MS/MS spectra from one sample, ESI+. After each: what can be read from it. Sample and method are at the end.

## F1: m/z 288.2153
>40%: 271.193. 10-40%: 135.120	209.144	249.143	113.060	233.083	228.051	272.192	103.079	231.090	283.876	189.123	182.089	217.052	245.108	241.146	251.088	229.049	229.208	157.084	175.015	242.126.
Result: Ion formula probably C15H30NO4+. This scan alone may not settle the call. Much of the strong signal is not assigned to this ion. Observed at 5.3 min.

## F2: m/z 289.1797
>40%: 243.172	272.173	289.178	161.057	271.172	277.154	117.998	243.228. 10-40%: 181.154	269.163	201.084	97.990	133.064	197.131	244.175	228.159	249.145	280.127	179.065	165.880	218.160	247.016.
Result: Ion formula probably C18H25O3+. Much of the strong signal is not assigned to this ion. Observed at 5.5 min.

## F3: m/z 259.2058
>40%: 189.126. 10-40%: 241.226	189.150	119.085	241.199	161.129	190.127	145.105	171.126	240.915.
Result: Ion formula probably C18H27O+. Observed at 5.5 min.

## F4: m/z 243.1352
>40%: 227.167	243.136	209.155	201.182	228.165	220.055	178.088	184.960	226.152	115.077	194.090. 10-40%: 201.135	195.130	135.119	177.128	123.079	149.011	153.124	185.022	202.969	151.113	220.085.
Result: Ion formula probably C14H20NaO2+. Another ion of the same compound would help confirm this. Much of the strong signal is not assigned to this ion. Observed at 5.6 min.

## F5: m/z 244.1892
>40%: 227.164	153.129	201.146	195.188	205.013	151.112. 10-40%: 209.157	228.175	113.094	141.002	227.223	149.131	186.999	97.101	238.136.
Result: Ion formula C13H26NO3+; adduct and structure open. This scan alone may not settle the call. Much of the strong signal is not assigned to this ion. Observed at 6.1 min.

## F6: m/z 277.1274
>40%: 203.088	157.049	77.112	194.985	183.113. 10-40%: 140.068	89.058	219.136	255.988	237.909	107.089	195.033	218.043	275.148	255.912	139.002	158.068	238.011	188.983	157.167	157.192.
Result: Ion formula probably C12H21O7+. Much of the strong signal is not assigned to this ion. Observed at 6.2 min.

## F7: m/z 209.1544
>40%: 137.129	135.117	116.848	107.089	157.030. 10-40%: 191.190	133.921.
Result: Ion formula probably C13H21O2+. Another ion of the same compound would help confirm this. Much of the strong signal is not assigned to this ion. Observed at 6.3 min.

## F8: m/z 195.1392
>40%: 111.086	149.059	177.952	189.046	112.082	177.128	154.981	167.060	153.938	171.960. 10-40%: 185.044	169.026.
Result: Ion formula probably C12H19O2+. This scan alone may not settle the call. Much of the strong signal is not assigned to this ion. Observed at 6.4 min.

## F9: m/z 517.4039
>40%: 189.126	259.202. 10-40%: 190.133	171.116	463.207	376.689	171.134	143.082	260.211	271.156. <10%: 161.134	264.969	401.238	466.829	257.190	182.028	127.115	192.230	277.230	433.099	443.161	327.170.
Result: Candidate ion formulas, none certain: C28H57N2O4S+, score 0.08. Observed at 7.3 min.

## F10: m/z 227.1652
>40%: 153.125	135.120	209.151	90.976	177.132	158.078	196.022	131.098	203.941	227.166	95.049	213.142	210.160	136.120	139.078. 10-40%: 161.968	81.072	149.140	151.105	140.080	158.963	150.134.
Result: Ion formula probably C13H23O3+. Much of the strong signal is not assigned to this ion. Observed at 7.3 min.

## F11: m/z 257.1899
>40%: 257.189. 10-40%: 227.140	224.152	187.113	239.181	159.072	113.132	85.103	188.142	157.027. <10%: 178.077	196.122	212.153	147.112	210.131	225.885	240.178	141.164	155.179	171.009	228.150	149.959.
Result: Ion formula probably C18H25O+. Observed at 7.6 min.

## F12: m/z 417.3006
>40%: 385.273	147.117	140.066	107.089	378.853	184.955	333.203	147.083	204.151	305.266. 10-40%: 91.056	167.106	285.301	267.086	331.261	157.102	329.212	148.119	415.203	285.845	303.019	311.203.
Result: Ion formula probably C26H41O4+. Much of the strong signal is not assigned to this ion. Observed at 7.6 min.

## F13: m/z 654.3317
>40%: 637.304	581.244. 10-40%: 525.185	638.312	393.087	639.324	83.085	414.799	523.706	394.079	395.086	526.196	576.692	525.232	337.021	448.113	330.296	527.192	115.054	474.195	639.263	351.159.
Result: Ion formula probably C33H54NO8P2+. This spectrum alone may not be enough to confirm it. Observed at 7.8 min.

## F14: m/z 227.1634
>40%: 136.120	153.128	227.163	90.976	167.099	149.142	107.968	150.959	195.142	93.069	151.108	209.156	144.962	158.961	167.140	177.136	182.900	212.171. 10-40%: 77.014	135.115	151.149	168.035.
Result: Ion formula probably C13H23O3+. This scan alone may not settle the call. Much of the strong signal is not assigned to this ion. Observed at 7.9 min.

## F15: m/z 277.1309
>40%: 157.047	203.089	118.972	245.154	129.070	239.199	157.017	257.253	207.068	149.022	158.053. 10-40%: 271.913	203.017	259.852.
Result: Ion formula probably C12H21O7+. This scan alone may not settle the call. Much of the strong signal is not assigned to this ion. Observed at 8.0 min.

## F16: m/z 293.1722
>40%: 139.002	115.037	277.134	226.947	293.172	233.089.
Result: Ion formula probably C15H26NaO4+. Observed at 8.4 min.

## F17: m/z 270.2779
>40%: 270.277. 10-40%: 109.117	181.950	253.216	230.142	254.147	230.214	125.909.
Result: Ion formula probably C17H36NO+. This scan alone may not settle the call. Much of the strong signal is not assigned to this ion. Observed at 8.4 min.

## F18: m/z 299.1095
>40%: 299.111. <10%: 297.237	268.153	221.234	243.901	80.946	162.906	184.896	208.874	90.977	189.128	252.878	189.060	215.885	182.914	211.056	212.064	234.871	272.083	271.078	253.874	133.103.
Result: Ion formula probably C12H20NaO7+. This scan alone may not settle the call. Observed at 8.9 min.

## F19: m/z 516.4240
>40%: 355.283 [C21H39O4+]	327.255 [C19H35O4+]. 10-40%: 356.290	516.428 [C29H58NO6+ precursor]	328.261	155.145	127.112 [C8H15O+]	244.849	354.856	356.160	229.175	180.897	354.216	308.850	358.287	346.879	293.897	300.781	357.289. <10%: 391.910	226.959	342.774.
Result: Ion formula probably C29H58NO6+. Observed at 9.8 min.

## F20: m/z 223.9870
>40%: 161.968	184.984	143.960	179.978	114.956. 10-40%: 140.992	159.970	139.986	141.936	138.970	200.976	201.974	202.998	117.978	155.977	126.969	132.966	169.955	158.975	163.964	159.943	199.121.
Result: Neutral losses: 3 H2O to 169.955, C2H4O2 to 163.964, CH2O2 + H2O to 159.970. Observed at 10.0 min.

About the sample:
Species named by the depositors: Homo sapiens
Acquired on: maXis
Material: personal beauty product
Method: UPLC-Q-TOF maXis positive mode
Dataset: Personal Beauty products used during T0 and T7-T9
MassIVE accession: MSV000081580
